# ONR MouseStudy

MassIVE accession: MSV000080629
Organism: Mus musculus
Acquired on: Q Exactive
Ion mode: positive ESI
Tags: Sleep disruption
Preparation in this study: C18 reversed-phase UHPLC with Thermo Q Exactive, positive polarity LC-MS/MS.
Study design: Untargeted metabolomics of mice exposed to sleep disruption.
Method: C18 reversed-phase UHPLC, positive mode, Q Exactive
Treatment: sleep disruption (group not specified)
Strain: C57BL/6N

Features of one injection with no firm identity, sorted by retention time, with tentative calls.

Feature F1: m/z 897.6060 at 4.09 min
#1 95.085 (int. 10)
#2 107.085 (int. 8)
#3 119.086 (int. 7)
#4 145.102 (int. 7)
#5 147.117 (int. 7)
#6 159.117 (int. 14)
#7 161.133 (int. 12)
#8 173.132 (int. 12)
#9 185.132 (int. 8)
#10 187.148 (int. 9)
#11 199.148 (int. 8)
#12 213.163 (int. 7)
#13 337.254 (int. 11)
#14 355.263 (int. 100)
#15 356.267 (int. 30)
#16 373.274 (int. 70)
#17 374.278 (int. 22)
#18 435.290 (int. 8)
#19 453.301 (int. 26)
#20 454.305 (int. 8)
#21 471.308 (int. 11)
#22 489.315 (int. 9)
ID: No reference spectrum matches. No confident formula. Fragments with one fitting formula: 173.132 C13H17+, 161.133 C12H17+, 159.117 C12H15+, 147.117 C11H15+, 145.102 C11H13+, 119.086 C9H11+, 107.085 C8H11+, 95.085 C7H11+.

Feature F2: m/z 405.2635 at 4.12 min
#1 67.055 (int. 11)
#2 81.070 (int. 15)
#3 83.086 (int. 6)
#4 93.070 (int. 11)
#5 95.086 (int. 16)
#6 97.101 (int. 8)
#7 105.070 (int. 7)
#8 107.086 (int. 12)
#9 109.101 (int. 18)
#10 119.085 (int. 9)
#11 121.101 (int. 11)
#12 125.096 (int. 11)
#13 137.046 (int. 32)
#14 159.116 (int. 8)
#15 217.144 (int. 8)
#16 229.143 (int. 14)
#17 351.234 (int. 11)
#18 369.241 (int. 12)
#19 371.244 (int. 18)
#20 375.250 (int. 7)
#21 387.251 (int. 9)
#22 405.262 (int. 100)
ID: Best ion formula, uncertain: C24H37O5+.
Peak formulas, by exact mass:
67.055 C5H7+
81.070 C6H9+
83.086 C6H11+
93.070 C7H9+
95.086 C7H11+
97.101 C7H13+
105.070 C8H9+
107.086 C8H11+
109.101 C8H13+
119.085 C9H11+
121.101 C9H13+
125.096 C8H13O+
159.116 C12H15+
217.144 C11H21O4+
229.143 C12H21O4+
369.241 C24H33O3+
387.251 C24H35O4+
405.262 C24H37O5+ precursor
Structure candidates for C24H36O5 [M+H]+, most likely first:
3a-7,12-diketo-cholanic-acid, CC(CCC(=O)O)C1CCC2C3C(=O)CC4CC(O)CCC4(C)C3CC(=O)C12C, p=0.14
3alpha-Hydroxy-1,7-dioxo-5beta-cholan-24-oic Acid, CC(CCC(=O)O)C1CCC2C3C(=O)CC4CC(O)CC(=O)C4(C)C3CCC12C, p=0.05
CC1(O)CCC2(C)C(CCC3C2CCC2(C)C(C4=CC(=O)OC4)C(O)CC32O)C1, p=0.05
none of these, p=0.76

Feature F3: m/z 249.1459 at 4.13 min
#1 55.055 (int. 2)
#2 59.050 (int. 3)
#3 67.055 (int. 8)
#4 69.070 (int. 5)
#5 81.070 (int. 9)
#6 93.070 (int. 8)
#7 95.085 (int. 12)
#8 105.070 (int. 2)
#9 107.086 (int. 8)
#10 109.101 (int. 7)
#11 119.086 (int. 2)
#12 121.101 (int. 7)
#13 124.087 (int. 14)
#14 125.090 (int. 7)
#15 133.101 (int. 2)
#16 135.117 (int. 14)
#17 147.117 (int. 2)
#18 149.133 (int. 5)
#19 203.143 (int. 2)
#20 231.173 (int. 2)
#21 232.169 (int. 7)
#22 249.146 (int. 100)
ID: Likely formula C13H22O3 ([M+Na]+, ion C13H22NaO3+). This ion alone may not settle the call.
Peak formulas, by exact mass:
55.055 C4H7+
59.050 C3H7O+
67.055 C5H7+
69.070 C5H9+
81.070 C6H9+
93.070 C7H9+
95.085 C7H11+
105.070 C8H9+
107.086 C8H11+
109.101 C8H13+
119.086 C9H11+
121.101 C9H13+
133.101 C10H13+
135.117 C10H15+
147.117 C11H15+
149.133 C11H17+
249.146 C13H22NaO3+ precursor

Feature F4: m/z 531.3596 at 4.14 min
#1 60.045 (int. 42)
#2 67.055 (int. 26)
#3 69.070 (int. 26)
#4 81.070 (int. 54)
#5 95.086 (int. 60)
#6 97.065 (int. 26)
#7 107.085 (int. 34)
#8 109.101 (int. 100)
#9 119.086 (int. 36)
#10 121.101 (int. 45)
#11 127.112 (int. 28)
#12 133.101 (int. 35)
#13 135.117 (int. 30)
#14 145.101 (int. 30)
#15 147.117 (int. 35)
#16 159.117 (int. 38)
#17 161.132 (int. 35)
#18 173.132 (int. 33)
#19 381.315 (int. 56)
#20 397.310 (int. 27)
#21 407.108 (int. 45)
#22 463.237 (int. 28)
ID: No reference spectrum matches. No confident formula. Fragments with one fitting formula: 173.132 C13H17+, 161.132 C12H17+, 159.117 C12H15+, 147.117 C11H15+, 145.101 C11H13+, 135.117 C10H15+, 133.101 C10H13+, 121.101 C9H13+, 119.086 C9H11+, 109.101 C8H13+, 107.085 C8H11+, 97.065 C6H9O+, 95.086 C7H11+, 81.070 C6H9+, 69.070 C5H9+, 67.055 C5H7+, 60.045 C2H6NO+.

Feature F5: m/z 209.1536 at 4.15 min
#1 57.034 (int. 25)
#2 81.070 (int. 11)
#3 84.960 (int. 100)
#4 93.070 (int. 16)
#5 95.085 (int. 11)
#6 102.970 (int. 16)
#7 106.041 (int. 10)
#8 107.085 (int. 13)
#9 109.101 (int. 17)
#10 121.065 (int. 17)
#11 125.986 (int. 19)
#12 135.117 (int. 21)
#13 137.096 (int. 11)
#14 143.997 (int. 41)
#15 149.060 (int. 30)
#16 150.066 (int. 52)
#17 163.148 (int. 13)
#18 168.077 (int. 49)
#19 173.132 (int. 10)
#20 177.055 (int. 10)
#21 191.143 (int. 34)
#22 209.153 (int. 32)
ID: Likely formula C13H20O2 ([M+H]+, ion C13H21O2+).

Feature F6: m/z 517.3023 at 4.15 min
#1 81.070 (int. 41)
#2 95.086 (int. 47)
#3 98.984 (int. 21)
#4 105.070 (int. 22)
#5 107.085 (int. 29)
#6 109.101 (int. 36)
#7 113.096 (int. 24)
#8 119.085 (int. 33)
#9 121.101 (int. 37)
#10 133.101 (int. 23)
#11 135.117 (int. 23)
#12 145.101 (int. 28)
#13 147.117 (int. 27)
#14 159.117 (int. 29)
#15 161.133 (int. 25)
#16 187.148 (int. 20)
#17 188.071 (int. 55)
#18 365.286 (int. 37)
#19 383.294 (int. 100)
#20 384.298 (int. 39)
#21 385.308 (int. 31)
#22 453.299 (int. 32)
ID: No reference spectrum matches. Candidate ion formulas, none certain: C27H41N4O6+ (score 0.11, explains 100%). Fragments with one fitting formula: 161.133 C12H17+, 159.117 C12H15+, 147.117 C11H15+, 145.101 C11H13+, 135.117 C10H15+, 133.101 C10H13+, 121.101 C9H13+, 119.085 C9H11+, 113.096 C7H13O+, 109.101 C8H13+, 107.085 C8H11+, 105.070 C8H9+, 95.086 C7H11+, 81.070 C6H9+.

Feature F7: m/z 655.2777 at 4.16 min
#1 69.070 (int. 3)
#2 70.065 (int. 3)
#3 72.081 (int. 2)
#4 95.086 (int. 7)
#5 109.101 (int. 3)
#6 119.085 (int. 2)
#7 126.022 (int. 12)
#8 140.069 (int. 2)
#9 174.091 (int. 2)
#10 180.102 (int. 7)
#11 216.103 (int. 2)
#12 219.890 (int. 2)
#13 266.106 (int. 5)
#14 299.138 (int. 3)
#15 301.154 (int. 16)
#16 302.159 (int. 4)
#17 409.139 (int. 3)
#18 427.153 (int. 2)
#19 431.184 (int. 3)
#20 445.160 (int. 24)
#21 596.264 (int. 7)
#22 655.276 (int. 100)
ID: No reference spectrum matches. No confident formula. Fragments with one fitting formula: 119.085 C9H11+, 109.101 C8H13+, 95.086 C7H11+, 72.081 C4H10N+, 70.065 C4H8N+, 69.070 C5H9+.

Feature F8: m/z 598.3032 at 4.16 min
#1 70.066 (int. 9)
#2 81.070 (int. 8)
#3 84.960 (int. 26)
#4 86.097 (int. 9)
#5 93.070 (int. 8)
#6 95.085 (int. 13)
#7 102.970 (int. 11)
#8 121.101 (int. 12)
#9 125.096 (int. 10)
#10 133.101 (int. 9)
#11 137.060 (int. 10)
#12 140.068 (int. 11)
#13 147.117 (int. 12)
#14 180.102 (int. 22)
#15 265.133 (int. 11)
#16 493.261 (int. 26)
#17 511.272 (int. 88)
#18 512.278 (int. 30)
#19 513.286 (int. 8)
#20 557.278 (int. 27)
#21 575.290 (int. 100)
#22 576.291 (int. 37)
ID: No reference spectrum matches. No confident formula. Fragments with one fitting formula: 147.117 C11H15+, 133.101 C10H13+, 125.096 C8H13O+, 121.101 C9H13+, 95.085 C7H11+, 93.070 C7H9+, 86.097 C5H12N+, 81.070 C6H9+, 70.066 C4H8N+.

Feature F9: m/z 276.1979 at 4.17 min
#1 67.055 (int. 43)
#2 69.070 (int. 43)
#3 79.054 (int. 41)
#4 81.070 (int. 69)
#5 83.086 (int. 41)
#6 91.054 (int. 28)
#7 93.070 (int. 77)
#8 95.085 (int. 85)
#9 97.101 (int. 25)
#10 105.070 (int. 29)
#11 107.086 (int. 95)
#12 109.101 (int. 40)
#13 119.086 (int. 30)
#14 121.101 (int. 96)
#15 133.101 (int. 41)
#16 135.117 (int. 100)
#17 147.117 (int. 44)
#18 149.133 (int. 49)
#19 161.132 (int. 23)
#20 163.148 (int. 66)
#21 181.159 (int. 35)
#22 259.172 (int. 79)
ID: Best ion formula, uncertain: C14H30NO2S+.
Peak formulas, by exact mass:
67.055 C5H7+
69.070 C5H9+
79.054 C6H7+
81.070 C6H9+
83.086 C6H11+
91.054 C7H7+
93.070 C7H9+
95.085 C7H11+
97.101 C7H13+
105.070 C8H9+
107.086 C8H11+
109.101 C8H13+
119.086 C9H11+
121.101 C9H13+
133.101 C10H13+
135.117 C10H15+
147.117 C11H15+
149.133 C11H17+
161.132 C12H17+
163.148 C12H19+
181.159 C12H21O+
259.172 C14H27O2S+

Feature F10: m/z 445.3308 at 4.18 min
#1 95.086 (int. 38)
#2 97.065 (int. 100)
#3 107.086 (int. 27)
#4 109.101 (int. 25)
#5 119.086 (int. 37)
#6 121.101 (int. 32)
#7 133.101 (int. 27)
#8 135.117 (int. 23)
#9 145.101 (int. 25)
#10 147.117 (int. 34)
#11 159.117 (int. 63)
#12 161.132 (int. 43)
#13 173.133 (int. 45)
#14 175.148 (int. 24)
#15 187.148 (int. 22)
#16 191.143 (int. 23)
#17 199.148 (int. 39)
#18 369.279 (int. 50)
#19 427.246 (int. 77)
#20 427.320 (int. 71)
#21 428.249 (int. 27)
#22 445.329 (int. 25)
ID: Likely formula C28H44O4 ([M+H]+, ion C28H45O4+).
Peak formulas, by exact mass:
95.086 C7H11+
97.065 C6H9O+
107.086 C8H11+
109.101 C8H13+
119.086 C9H11+
121.101 C9H13+
133.101 C10H13+
135.117 C10H15+
145.101 C11H13+
147.117 C11H15+
159.117 C12H15+
161.132 C12H17+
173.133 C13H17+
175.148 C13H19+
187.148 C14H19+
191.143 C13H19O+
199.148 C15H19+
369.279 C25H37O2+
427.320 C28H43O3+
445.329 C28H45O4+ precursor

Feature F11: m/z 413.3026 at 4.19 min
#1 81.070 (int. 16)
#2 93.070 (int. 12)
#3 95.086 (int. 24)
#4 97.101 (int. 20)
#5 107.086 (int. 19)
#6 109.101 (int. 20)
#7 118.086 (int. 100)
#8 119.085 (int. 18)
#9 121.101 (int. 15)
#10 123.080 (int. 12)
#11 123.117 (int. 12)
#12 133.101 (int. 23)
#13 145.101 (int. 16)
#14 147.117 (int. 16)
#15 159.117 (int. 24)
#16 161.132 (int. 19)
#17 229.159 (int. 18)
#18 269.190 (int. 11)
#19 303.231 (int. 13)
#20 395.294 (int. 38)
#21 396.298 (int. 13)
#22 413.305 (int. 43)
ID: The ion is C27H41O3+. Likely class: Steroids and steroid derivatives.
Peak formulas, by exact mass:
81.070 C6H9+
93.070 C7H9+
95.086 C7H11+
97.101 C7H13+
107.086 C8H11+
109.101 C8H13+
119.085 C9H11+
121.101 C9H13+
123.080 C8H11O+
123.117 C9H15+
133.101 C10H13+
145.101 C11H13+
147.117 C11H15+
159.117 C12H15+
161.132 C12H17+
229.159 C16H21O+
269.190 C19H25O+
303.231 C20H31O2+
395.294 C27H39O2+
413.305 C27H41O3+ precursor
Structure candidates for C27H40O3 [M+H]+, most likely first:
Calcipotriol, C=C1C(=CC=C2CCCC3(C)C2CCC3C(C)C=CC(O)C2CC2)CC(O)CC1O, p=0.10
none of these, p=0.90

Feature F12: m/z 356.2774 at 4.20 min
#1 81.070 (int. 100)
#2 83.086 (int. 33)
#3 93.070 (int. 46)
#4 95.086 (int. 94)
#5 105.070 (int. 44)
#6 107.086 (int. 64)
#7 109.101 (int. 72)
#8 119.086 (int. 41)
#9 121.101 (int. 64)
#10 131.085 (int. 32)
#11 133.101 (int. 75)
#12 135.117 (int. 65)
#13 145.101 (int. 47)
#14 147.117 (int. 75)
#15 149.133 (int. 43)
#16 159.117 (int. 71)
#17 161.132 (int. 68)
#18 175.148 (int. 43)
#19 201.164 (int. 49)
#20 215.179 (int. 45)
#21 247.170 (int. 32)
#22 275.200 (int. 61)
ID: Best ion formula, uncertain: C20H38NO4+.
Peak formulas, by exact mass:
81.070 C6H9+
83.086 C6H11+
93.070 C7H9+
95.086 C7H11+
105.070 C8H9+
107.086 C8H11+
109.101 C8H13+
119.086 C9H11+
121.101 C9H13+
131.085 C10H11+
133.101 C10H13+
135.117 C10H15+
145.101 C11H13+
147.117 C11H15+
149.133 C11H17+
159.117 C12H15+
161.132 C12H17+
175.148 C13H19+
275.200 C18H27O2+

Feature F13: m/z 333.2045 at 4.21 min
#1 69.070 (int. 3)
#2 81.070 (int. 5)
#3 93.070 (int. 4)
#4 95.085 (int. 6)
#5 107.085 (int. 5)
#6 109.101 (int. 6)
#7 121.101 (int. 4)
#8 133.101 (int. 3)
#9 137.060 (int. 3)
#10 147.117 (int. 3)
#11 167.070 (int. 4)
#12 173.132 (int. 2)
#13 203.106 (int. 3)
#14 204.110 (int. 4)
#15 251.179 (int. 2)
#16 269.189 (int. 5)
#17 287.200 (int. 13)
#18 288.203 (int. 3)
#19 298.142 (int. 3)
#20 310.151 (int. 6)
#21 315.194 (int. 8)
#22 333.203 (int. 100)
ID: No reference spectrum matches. No confident formula. Precursor loses H2O to 315.194, CH2O2 to 287.200, CH2O2 + H2O to 269.189. Fragments with one fitting formula: 173.132 C13H17+, 147.117 C11H15+, 133.101 C10H13+, 121.101 C9H13+, 109.101 C8H13+, 107.085 C8H11+, 95.085 C7H11+, 93.070 C7H9+, 81.070 C6H9+, 69.070 C5H9+.

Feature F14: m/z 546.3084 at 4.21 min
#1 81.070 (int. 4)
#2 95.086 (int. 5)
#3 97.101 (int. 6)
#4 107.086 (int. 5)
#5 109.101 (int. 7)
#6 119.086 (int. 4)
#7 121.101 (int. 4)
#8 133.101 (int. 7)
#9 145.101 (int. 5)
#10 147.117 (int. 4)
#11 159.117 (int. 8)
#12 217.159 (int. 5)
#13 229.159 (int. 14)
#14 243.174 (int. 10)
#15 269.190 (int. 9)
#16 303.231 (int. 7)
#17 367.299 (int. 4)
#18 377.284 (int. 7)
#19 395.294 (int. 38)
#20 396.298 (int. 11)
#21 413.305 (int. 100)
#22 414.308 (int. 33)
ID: Best ion formula, uncertain: C27H48NO8S+.

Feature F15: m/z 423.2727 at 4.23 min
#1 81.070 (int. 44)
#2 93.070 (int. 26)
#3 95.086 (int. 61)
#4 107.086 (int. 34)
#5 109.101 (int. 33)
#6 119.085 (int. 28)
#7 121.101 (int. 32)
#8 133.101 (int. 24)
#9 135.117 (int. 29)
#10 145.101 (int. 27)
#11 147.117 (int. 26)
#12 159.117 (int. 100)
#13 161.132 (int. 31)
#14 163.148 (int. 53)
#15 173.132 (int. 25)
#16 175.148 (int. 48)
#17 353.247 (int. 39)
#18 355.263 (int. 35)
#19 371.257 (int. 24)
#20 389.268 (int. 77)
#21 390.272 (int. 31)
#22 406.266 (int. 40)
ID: Likely formula C24H38O6 ([M+H]+, ion C24H39O6+). This scan alone may not settle the call.
Peak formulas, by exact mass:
81.070 C6H9+
93.070 C7H9+
95.086 C7H11+
107.086 C8H11+
109.101 C8H13+
119.085 C9H11+
121.101 C9H13+
133.101 C10H13+
135.117 C10H15+
145.101 C11H13+
147.117 C11H15+
159.117 C12H15+
161.132 C12H17+
163.148 C12H19+
173.132 C13H17+
175.148 C13H19+
